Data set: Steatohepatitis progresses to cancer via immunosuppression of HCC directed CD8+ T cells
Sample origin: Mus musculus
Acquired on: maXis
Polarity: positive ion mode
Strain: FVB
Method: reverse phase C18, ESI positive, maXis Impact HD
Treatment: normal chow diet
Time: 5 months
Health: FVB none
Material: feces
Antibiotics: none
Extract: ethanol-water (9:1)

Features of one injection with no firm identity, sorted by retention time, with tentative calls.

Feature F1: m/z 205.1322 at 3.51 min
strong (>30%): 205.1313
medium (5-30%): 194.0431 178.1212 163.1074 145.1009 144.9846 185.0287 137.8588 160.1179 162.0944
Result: Best ion formula, uncertain: C10H18N2NaO+. This scan alone may not settle the call.

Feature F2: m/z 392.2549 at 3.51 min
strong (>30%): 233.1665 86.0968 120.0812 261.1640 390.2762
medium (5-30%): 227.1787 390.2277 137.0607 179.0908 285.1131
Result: Fragments with one fitting formula: 120.0812 C8H10N+, 86.0968 C5H12N+. Often a marker: 120.0812 (phenylalanine immonium), 86.0968 (leucine or isoleucine immonium); isomers are possible. Tentative formulas, best first: C21H34N3O4+ (score 0.18, explains 53%). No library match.

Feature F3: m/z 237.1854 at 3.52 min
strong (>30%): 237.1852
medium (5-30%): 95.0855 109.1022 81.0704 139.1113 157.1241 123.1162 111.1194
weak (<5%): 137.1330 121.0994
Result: Fragments with one fitting formula: 137.1330 C10H17+, 109.1022 C8H13+, 95.0855 C7H11+, 81.0704 C6H9+. No confident formula. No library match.

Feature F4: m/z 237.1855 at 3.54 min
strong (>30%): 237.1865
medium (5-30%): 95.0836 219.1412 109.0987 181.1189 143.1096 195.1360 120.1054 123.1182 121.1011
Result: Ion formula C15H25O2+; adduct and structure open.

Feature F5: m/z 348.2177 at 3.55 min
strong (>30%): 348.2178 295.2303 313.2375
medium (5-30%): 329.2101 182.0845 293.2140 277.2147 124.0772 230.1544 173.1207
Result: Best ion formula, uncertain: C20H30NO4+.

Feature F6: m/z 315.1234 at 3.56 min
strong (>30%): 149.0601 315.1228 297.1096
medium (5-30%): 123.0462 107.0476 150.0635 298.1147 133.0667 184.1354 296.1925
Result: Ion formula C18H19O5+; adduct and structure open.

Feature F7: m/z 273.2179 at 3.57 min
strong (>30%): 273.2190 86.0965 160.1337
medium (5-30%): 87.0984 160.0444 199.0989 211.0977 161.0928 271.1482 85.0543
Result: Best ion formula, uncertain: C14H29N2O3+. Estimated probability 0.62.
Peak formulas, by exact mass: 273.2190 precursor; 161.0928 C6H13N2O3+; 160.1337 C8H18NO2+; 86.0965 C5H12N+

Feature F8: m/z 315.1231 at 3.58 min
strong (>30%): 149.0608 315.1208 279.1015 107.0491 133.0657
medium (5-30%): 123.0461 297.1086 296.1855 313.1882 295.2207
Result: No confident formula. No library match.

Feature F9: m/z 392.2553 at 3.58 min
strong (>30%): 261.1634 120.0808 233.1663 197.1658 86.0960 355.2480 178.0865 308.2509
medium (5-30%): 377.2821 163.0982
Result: Fragments with one fitting formula: 120.0808 C8H10N+, 86.0960 C5H12N+. Often a marker: 120.0808 (phenylalanine immonium), 86.0960 (leucine or isoleucine immonium); isomers are possible. No confident formula. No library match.

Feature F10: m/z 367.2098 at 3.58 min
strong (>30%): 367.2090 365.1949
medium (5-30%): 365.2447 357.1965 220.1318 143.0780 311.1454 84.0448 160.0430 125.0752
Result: Fragments with one fitting formula: 84.0448 C4H6NO+. Often a marker: 84.0448 (glutamate or glutamine fragment); isomers are possible. No confident formula. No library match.

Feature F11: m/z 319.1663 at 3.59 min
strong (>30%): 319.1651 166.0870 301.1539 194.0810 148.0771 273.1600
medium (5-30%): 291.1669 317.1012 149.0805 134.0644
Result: Ion C17H23N2O4+, likely [M+H]+ of C17H22N2O4; structure open. This scan alone may not settle the call. Estimated probability 0.73.
Peak formulas, by exact mass: 319.1651 precursor; 273.1600 C16H21N2O2+ loss of CH2O2; 194.0810 C10H12NO3+; 166.0870 C9H12NO2+; 148.0771 C9H10NO+
Possible structures for C17H22N2O4 [M+H]+ (probability): CCc1c(Cc2[nH]c(C(=O)O)c(C)c2CC)[nH]c(C(=O)O)c1C, p=11%; something else, p=89%

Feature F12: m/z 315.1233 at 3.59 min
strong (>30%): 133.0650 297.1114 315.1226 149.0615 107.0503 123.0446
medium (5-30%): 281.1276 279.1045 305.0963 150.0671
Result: Fragments with one fitting formula: 107.0503 C7H7O+. No confident formula. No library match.

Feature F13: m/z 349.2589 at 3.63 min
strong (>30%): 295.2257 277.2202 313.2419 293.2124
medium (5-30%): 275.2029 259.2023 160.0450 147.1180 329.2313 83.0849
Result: Ion C18H37O6+, likely [M+H]+ of C18H36O6; structure open.

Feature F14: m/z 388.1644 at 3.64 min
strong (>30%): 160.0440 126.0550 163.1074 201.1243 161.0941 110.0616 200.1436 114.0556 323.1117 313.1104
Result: Fragments with one fitting formula: 114.0556 C5H8NO2+. No confident formula. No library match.

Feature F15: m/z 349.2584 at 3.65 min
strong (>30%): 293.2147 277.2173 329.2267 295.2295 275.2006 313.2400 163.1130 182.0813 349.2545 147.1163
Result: Best ion formula, uncertain: C18H37O6+. This scan alone may not settle the call. Some main peaks are unassigned, so the spectrum may be mixed.

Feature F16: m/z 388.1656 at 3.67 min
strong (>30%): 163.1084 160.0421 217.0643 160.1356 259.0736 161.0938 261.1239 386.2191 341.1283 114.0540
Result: Fragments with one fitting formula: 163.1084 C6H15N2O3+. No confident formula. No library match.

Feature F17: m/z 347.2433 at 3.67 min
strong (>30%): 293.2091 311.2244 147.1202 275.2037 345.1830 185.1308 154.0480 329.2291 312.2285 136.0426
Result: Mass differences fit 2 H2O to 311.2244. No confident formula. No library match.

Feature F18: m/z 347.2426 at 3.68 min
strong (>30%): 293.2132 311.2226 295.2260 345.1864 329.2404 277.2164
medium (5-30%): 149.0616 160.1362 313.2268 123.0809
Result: Mass differences fit 2 H2O to 311.2226, 3 H2O to 293.2132. No confident formula. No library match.

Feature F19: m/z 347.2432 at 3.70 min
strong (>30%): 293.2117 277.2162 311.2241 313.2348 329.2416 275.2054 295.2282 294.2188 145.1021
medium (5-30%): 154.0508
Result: Ion C18H35O6+, likely [M+H]+ of C18H34O6; structure open.

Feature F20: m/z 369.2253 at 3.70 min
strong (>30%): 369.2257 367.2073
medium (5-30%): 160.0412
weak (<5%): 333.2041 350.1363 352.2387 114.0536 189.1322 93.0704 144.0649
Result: Mass differences fit 2 H2O to 333.2041. Fragments with one fitting formula: 93.0704 C7H9+. No confident formula. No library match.

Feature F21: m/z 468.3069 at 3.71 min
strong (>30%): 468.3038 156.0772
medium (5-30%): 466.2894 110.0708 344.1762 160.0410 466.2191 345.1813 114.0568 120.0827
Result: Fragments with one fitting formula: 156.0772 C6H10N3O2+. No confident formula. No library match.

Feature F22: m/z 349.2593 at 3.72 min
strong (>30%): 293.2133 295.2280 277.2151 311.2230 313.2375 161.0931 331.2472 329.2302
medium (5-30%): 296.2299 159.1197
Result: Ion C18H37O6+, likely [M+H]+ of C18H36O6; structure open.

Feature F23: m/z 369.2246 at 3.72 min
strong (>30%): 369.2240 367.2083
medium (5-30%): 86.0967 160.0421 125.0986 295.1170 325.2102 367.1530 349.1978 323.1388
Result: Fragments with one fitting formula: 86.0967 C5H12N+. No confident formula. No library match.

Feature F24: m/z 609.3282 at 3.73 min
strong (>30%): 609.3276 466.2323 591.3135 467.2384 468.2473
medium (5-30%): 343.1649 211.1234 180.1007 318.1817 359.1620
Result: Ion formula C33H45N4O7+; adduct and structure open. This scan alone may not settle the call.

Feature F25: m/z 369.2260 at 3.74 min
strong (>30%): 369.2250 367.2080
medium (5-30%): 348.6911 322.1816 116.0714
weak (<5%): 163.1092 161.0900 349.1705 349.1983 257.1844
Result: Fragments with one fitting formula: 116.0714 C5H10NO2+. No confident formula. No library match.

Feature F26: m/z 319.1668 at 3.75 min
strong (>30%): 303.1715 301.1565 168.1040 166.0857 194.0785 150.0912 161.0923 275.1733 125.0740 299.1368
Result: Mass differences fit H2O to 301.1565. Fragments with one fitting formula: 161.0923 C6H13N2O3+. No confident formula. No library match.

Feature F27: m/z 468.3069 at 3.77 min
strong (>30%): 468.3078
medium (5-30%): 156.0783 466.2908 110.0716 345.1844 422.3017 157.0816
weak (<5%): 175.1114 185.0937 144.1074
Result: Best ion formula, uncertain: C24H42N3O6+. Estimated probability 0.58.
Peak formulas, by exact mass: 468.3078 precursor; 422.3017 C23H40N3O4+ loss of CH2O2; 185.0937 C8H13N2O3+; 175.1114 C10H13N3+•; 156.0783 C6H10N3O2+; 110.0716 C5H8N3+

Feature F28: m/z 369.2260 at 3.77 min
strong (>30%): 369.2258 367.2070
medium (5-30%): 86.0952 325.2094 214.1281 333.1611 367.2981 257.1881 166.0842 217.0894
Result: No confident formula. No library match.

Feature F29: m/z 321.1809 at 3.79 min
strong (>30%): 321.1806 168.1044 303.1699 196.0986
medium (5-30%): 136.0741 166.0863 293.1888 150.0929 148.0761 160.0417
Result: Ion formula C17H25N2O4+; adduct and structure open. This scan alone may not settle the call.

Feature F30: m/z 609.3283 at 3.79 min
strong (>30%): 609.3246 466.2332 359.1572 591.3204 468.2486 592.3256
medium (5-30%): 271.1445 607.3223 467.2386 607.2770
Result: Mass differences fit H2O to 591.3204. No confident formula. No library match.

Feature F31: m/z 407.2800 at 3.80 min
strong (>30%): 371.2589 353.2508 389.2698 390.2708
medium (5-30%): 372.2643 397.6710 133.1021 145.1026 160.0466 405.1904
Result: Mass differences fit H2O to 389.2698, 2 H2O to 371.2589, 3 H2O to 353.2508. Fragments with one fitting formula: 145.1026 C11H13+, 133.1021 C10H13+. No confident formula. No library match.

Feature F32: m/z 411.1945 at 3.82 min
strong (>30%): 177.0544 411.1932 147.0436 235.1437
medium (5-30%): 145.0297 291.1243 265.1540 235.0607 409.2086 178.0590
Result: Ion formula C23H27N2O5+; adduct and structure open. This scan alone may not settle the call.

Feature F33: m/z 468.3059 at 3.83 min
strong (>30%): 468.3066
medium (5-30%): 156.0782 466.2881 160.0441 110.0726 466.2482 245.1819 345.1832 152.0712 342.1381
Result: Best ion formula, uncertain: C24H42N3O6+. This scan alone may not settle the call.

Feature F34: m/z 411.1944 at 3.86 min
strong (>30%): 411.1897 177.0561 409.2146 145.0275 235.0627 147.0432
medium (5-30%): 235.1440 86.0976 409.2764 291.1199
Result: Fragments with one fitting formula: 86.0976 C5H12N+. Often a marker: 86.0976 (leucine or isoleucine immonium); isomers are possible. No confident formula. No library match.
